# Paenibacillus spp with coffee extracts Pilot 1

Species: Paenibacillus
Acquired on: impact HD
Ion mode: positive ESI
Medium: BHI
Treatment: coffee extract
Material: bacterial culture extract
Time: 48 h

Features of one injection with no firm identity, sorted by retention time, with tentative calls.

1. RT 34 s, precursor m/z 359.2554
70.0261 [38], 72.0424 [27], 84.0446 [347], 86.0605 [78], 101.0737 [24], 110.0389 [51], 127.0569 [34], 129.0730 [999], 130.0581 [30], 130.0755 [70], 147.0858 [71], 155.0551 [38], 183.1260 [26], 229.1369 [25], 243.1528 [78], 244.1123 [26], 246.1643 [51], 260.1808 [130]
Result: By mass alone: 86.0605 C4H8NO+, 84.0446 C4H6NO+.

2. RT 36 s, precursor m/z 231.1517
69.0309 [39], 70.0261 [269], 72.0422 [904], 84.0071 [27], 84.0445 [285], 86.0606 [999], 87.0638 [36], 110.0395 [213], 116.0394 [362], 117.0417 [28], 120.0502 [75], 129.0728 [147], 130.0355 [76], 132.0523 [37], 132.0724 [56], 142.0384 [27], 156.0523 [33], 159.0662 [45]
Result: By mass alone: 86.0606 C4H8NO+, 84.0445 C4H6NO+.

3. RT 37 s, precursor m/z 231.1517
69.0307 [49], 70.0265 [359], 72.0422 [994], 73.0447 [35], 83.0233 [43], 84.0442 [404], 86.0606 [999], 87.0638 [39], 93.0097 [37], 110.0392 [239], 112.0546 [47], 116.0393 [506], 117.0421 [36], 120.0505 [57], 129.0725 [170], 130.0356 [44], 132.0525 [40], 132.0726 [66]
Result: By mass alone: 86.0606 C4H8NO+, 84.0442 C4H6NO+.
